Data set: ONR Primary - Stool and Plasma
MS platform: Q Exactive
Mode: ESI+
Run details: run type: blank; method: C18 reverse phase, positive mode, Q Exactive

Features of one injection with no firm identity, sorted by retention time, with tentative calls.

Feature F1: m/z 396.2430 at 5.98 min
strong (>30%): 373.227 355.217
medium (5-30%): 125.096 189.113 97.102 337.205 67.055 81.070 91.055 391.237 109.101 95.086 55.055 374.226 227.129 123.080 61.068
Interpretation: Fragments with one fitting formula: 125.096 C8H13O+, 123.080 C8H11O+, 109.101 C8H13+, 97.102 C7H13+, 95.086 C7H11+, 91.055 C7H7+, 81.070 C6H9+, 67.055 C5H7+.

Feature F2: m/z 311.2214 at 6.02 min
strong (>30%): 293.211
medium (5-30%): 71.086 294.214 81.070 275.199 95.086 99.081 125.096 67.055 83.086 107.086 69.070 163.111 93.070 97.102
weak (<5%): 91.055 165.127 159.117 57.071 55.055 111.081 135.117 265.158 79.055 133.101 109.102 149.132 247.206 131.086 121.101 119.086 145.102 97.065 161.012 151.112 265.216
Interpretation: Composition C18H31O4+; not identified further.

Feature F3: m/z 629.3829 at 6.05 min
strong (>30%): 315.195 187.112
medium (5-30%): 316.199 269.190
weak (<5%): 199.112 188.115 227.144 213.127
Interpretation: Composition C40H53O6+; not identified further.

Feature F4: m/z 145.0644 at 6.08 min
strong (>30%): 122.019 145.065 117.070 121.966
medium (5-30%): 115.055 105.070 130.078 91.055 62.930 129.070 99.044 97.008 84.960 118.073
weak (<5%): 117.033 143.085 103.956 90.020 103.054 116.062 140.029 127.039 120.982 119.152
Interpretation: Composition C10H9O+; not identified further.

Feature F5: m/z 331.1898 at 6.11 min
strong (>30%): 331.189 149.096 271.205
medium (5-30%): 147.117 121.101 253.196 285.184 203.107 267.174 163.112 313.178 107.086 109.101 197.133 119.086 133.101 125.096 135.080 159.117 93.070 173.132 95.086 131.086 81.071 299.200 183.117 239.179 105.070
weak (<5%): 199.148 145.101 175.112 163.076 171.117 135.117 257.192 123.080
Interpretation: Neutral losses: CH2O2 + H2O to 267.174. Fragments with one fitting formula: 163.112 C11H15O+, 149.096 C10H13O+, 147.117 C11H15+, 145.101 C11H13+, 135.117 C10H15+, 135.080 C9H11O+, 133.101 C10H13+, 131.086 C10H11+, 125.096 C8H13O+, 121.101 C9H13+, 119.086 C9H11+, 109.101 C8H13+, 107.086 C8H11+, 105.070 C8H9+, 95.086 C7H11+, 93.070 C7H9+, 81.071 C6H9+.

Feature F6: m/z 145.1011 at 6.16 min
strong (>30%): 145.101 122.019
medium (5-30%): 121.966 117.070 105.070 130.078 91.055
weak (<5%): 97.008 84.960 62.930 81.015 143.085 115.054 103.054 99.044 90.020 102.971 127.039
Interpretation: Composition C11H13+; not identified further.

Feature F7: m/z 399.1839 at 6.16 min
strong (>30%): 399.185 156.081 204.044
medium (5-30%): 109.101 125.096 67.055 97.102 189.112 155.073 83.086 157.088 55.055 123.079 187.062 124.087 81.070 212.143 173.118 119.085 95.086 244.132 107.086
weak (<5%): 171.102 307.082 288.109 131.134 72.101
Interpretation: Fragments with one fitting formula: 173.118 C9H17O3+, 171.102 C9H15O3+, 156.081 C11H10N+, 124.087 C6H10N3+, 109.101 C8H13+, 107.086 C8H11+, 97.102 C7H13+, 95.086 C7H11+, 83.086 C6H11+, 81.070 C6H9+, 55.055 C4H7+.

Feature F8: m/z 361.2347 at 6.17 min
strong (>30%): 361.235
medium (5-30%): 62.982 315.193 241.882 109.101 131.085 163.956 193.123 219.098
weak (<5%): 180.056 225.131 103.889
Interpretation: Best ion formula, uncertain: C20H34NaO4+.

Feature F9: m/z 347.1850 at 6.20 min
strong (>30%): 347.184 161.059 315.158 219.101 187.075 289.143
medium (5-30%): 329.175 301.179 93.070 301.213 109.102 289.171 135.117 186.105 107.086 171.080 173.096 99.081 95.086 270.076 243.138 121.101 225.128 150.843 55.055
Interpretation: Neutral losses: H2O to 329.175, CH2O2 to 301.179. Fragments with one fitting formula: 135.117 C10H15+, 121.101 C9H13+, 109.102 C8H13+, 107.086 C8H11+, 99.081 C6H11O+, 95.086 C7H11+, 93.070 C7H9+.

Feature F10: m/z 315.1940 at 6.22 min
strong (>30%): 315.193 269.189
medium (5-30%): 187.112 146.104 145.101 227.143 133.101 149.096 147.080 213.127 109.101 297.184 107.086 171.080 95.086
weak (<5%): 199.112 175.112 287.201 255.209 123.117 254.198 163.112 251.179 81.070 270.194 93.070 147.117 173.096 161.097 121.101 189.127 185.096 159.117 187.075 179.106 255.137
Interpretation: Neutral losses: H2O to 297.184, CO to 287.201, CH2O2 to 269.189. Fragments with one fitting formula: 147.117 C11H15+, 147.080 C10H11O+, 145.101 C11H13+, 133.101 C10H13+, 123.117 C9H15+, 121.101 C9H13+, 109.101 C8H13+, 107.086 C8H11+, 95.086 C7H11+, 93.070 C7H9+, 81.070 C6H9+.

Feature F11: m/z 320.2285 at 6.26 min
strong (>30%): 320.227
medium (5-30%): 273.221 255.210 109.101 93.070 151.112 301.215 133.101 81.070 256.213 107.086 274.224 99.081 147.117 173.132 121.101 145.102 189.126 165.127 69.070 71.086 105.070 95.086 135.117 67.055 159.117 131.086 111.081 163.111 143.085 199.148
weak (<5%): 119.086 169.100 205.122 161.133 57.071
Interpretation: Neutral losses: CH2O2 + H2O to 256.213. Fragments with one fitting formula: 119.086 C9H11+, 111.081 C7H11O+, 109.101 C8H13+, 107.086 C8H11+, 105.070 C8H9+, 99.081 C6H11O+, 95.086 C7H11+, 93.070 C7H9+, 81.070 C6H9+, 71.086 C5H11+, 69.070 C5H9+, 67.055 C5H7+, 57.071 C4H9+.

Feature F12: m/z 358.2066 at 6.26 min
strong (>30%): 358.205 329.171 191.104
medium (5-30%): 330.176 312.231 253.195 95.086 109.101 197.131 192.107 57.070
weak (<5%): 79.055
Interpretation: Best ion formula, uncertain: C20H30NaO4+. The selected precursor is its M+1 isotope peak.

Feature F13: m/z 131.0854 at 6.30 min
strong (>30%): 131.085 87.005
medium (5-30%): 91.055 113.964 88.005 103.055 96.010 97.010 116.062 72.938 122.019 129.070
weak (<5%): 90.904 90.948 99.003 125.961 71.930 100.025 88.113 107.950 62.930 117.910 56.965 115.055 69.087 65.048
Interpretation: Best ion formula, uncertain: C10H11+.

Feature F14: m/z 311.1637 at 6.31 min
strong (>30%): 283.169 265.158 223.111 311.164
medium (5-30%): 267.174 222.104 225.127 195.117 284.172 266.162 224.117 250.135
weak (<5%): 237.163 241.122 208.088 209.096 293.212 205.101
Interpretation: Composition C20H23O3+; not identified further.

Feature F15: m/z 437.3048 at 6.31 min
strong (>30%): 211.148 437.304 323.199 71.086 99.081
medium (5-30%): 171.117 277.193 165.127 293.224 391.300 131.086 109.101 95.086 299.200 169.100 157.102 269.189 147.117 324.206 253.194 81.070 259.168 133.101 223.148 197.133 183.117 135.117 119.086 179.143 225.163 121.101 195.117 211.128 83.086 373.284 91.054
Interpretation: Best ion formula, uncertain: C29H41O3+.
Peaks: m/z 437.304 C29H41O3+ (precursor) | m/z 391.300 C28H39O+ (loss of CH2O2) | m/z 223.148 C17H19+ | m/z 211.148 C16H19+ | m/z 197.133 C15H17+ | m/z 195.117 C15H15+ | m/z 183.117 C14H15+ | m/z 179.143 C12H19O+ | m/z 171.117 C13H15+ | m/z 165.127 C11H17O+ | m/z 157.102 C12H13+ | m/z 147.117 C11H15+ | m/z 135.117 C10H15+ | m/z 133.101 C10H13+ | m/z 131.086 C10H11+ | m/z 121.101 C9H13+ | m/z 119.086 C9H11+ | m/z 109.101 C8H13+ | m/z 99.081 C6H11O+ | m/z 95.086 C7H11+ | m/z 91.054 C7H7+ | m/z 83.086 C6H11+ | m/z 81.070 C6H9+ | m/z 71.086 C5H11+

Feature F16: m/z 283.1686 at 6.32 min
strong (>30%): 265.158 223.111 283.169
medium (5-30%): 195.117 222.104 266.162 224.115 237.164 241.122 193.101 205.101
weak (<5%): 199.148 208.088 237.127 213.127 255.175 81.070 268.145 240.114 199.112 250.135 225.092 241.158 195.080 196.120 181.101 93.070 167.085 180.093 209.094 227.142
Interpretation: Composition C19H23O2+; not identified further.
Peaks: m/z 283.169 C19H23O2+ (precursor) | m/z 241.122 C16H17O2+ (loss of C3H6) | m/z 237.164 C18H21+ (loss of CH2O2) | m/z 223.111 C16H15O+ (loss of C3H8O) | m/z 222.104 C16H14O+• | m/z 205.101 C16H13+ (loss of C3H10O2) | m/z 199.148 C15H19+ (loss of C4H4O2) | m/z 195.117 C15H15+ (loss of C4H8O2) | m/z 193.101 C15H13+ (loss of C4H10O2)
